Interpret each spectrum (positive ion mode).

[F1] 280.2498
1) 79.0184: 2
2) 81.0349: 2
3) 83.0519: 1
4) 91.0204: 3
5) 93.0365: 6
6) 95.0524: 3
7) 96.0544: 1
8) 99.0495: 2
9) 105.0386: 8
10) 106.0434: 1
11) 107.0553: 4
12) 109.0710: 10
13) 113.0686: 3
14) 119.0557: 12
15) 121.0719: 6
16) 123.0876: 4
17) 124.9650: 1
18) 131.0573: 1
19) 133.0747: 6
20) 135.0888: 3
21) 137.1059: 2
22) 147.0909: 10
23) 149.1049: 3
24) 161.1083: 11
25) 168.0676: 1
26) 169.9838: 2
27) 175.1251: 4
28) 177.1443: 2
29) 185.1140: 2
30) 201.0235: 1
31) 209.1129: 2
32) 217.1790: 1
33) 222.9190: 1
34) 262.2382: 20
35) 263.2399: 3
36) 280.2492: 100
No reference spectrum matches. No formula scored well. Neutral losses: H2O to 262.2382. Low-mass fragments fit 79.0184 C5H3O+. It comes off at 1.0 min.

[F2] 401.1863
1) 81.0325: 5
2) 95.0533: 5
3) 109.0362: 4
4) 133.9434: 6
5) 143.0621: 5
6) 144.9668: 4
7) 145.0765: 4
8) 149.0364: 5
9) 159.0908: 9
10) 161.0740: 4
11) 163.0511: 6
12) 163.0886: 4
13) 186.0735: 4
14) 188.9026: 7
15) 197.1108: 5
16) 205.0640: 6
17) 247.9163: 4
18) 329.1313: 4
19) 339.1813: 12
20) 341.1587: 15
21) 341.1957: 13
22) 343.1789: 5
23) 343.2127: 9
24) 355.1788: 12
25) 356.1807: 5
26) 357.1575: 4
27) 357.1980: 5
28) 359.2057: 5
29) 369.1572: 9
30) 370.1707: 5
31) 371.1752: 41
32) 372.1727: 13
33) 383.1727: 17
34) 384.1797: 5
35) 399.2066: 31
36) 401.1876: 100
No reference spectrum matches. No formula scored well. Neutral losses: CH2O to 371.1752. Low-mass fragments fit 145.0765 C9H9N2+. It comes off at 3.3 min.

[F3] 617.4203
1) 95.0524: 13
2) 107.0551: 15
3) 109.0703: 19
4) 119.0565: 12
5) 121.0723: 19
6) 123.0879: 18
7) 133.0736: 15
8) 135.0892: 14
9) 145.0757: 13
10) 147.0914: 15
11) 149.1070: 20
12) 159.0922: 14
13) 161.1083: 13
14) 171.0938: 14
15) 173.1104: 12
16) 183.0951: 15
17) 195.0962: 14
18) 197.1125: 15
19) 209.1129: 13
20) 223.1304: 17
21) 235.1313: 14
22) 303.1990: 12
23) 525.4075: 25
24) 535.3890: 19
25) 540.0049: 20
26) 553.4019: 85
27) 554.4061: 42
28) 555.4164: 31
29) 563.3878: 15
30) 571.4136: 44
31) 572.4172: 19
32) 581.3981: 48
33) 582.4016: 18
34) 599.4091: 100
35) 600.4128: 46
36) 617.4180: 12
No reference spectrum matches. No formula scored well. Neutral losses: H2O to 599.4091, 2 H2O to 581.3981, CH2O2 to 571.4136, CH2O2 + H2O to 553.4019. Low-mass fragments fit 159.0922 C10H11N2+, 149.1070 C9H13N2+, 147.0914 C9H11N2+, 145.0757 C9H9N2+. It comes off at 5.8 min.

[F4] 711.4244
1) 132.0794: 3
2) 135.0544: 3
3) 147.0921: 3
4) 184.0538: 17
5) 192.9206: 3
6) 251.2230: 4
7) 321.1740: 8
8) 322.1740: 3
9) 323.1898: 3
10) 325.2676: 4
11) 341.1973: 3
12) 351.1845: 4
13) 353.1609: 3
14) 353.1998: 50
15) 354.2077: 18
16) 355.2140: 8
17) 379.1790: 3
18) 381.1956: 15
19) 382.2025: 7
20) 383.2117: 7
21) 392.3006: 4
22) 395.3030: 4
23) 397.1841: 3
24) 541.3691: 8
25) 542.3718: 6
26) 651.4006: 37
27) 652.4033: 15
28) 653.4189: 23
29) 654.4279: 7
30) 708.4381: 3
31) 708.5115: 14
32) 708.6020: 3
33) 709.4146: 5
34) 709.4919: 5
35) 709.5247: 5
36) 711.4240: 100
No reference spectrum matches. No formula scored well. Neutral losses: C2H4O2 to 651.4006. Low-mass fragments fit 147.0921 C9H11N2+. It comes off at 8.1 min.

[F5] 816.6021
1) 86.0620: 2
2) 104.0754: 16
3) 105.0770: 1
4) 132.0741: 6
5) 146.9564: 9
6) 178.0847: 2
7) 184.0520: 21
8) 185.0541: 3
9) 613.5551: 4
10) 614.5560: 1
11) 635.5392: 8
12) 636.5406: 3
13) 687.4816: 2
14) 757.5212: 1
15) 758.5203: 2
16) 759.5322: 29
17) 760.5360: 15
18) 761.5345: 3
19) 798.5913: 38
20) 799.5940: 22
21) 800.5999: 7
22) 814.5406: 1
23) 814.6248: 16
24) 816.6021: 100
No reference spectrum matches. No formula scored well. Neutral losses: H2O to 798.5913, C4H8 to 760.5360. It comes off at 9.0 min.

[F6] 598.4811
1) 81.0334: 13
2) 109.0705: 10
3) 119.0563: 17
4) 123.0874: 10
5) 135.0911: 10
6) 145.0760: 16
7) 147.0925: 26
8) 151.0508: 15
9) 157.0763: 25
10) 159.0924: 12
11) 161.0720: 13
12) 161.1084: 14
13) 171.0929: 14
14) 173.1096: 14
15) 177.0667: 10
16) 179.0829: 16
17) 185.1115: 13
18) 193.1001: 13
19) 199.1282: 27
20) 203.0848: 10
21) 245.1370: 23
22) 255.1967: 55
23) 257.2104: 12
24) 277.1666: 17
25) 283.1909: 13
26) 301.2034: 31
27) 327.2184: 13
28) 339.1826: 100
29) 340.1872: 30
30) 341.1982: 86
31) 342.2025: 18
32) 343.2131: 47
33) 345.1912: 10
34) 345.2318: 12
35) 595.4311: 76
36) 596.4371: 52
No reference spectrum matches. No formula scored well. Low-mass fragments fit 157.0763 C10H9N2+, 145.0760 C9H9N2+, 135.0911 C8H11N2+, 81.0334 C5H5O+. It comes off at 9.8 min.

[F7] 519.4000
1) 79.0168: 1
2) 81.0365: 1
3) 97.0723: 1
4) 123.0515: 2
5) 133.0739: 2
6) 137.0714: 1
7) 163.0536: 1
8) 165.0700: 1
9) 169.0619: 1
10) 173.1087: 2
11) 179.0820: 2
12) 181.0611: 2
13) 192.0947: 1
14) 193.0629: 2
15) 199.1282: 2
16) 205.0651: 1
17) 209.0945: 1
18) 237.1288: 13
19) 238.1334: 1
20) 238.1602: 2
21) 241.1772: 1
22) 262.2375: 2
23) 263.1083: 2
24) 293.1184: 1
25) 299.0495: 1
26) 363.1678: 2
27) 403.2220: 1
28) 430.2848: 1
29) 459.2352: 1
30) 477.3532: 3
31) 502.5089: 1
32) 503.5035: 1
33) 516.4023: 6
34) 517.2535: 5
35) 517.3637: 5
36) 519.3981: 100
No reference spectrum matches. No formula scored well. Neutral losses: C3H6 to 477.3532. Low-mass fragments fit 137.0714 C7H9N2O+. It comes off at 10.0 min.

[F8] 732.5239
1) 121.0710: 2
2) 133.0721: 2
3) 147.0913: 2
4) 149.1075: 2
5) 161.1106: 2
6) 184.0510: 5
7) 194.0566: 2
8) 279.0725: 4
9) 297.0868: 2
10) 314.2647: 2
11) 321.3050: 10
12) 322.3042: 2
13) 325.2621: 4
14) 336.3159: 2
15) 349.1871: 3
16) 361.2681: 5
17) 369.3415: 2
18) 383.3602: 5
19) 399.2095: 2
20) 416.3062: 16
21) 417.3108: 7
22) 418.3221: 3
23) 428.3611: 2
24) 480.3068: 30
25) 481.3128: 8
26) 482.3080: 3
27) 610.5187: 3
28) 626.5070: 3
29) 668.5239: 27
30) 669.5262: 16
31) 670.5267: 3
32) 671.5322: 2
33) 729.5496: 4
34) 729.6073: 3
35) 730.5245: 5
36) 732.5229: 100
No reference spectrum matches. No formula scored well. Low-mass fragments fit 149.1075 C9H13N2+, 147.0913 C9H11N2+. It comes off at 10.0 min.

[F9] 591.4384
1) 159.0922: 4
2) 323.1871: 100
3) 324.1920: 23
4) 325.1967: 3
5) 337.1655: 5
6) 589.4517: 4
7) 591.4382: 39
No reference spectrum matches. Ranked ion formulas (unconfirmed): C34H59N2O6+, score 0.36. It comes off at 10.4 min.

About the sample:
Sample origin: Sarcophyton glaucum
Acquired on: maXis
Preparation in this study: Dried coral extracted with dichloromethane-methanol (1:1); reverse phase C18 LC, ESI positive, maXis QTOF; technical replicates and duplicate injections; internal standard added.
Sample metadata: latitude and longitude as deposited: 7.54 N, 134.47 E; material: soft coral crude extract; strain: S. glaucum clade F; extract: dichloromethane-methanol (1:1); method: C18 reverse phase, ESI positive, maXis; setting: West Channel
Dataset: Sarcophyton coral samples from Palau
Tags: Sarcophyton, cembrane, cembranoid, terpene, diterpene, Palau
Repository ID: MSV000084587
